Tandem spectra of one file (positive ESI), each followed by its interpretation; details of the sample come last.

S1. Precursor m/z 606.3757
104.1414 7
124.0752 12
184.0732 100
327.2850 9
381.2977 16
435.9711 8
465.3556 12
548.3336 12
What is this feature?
Tentative composition C30H57NO9P+. Likely class: Glycerophospholipids. Retention time: 232 s. CE 30.
Annotated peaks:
- 124.0752: C7H10NO+
- 184.0732: C5H15NO4P+
- 465.3556: C28H49O5+
- 548.3336: C27H51NO8P+ (C3H6O lost)

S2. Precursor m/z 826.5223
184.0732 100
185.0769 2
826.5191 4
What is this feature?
Tentative composition C44H77NO11P+. Retention time: 232 s. CE 30.
Annotated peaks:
- 184.0732: C5H15NO4P+
- 826.5191: C44H77NO11P+ precursor

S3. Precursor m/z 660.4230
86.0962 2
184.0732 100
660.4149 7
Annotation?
A weak lead: PS O-28:3, C34H62NO9P, [M+H]+. Retention time: 232 s. CE 30.
Annotated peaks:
- 184.0732: C5H15NO4P+
- 660.4149: C34H63NO9P+ precursor

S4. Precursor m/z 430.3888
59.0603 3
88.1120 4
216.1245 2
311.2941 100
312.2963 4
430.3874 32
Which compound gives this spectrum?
Tentative composition C25H52NO4+. Retention time: 232 s. CE 30.
Annotated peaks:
- 311.2941: C20H39O2+
- 430.3874: C25H52NO4+ precursor

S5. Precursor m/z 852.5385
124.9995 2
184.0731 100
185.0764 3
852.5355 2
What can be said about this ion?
Tentative composition C46H79NO11P+. Likely class: Glycerophospholipids. Retention time: 232 s. CE 30.
Annotated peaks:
- 184.0731: C5H15NO4P+
- 852.5355: C46H79NO11P+ precursor

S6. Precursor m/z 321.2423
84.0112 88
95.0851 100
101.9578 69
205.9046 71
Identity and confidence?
Tentative composition C20H33O3+. Much of the strong signal is not assigned to this ion. Retention time: 233 s. CE 30.

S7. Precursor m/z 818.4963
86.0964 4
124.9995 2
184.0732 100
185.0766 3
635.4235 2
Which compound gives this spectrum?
Tentative composition C43H74NNaO10P+. Another ion of the same compound would help confirm this. Retention time: 233 s. CE 30.
Annotated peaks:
- 86.0964: C5H12N+

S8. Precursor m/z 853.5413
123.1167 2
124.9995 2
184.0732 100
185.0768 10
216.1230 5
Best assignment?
Tentative composition C46H79NO11P+. Likely class: Glycerophospholipids. The selected precursor is its M+1 isotope peak. Retention time: 233 s. CE 30.

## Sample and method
Organism: Caenorhabditis elegans
MS platform: Thermo Orbitrap ID-X Tribrid
Study design: Lipidomics of C. elegans comparing wild type, osm-8 null mutants and osm-8; ptr-23 double mutants grown under isotonic conditions. The study asks how skin-expressed osm-8 and ptr-23 alter lysosomal lipids such as BMP.
Medium: NGM plates with OP50, 51 mM NaCl
Method: positive mode lipidomics, C18
Time: day 1 adult
Genotype: wild type
Material: whole worms (day 1 adults)
Title: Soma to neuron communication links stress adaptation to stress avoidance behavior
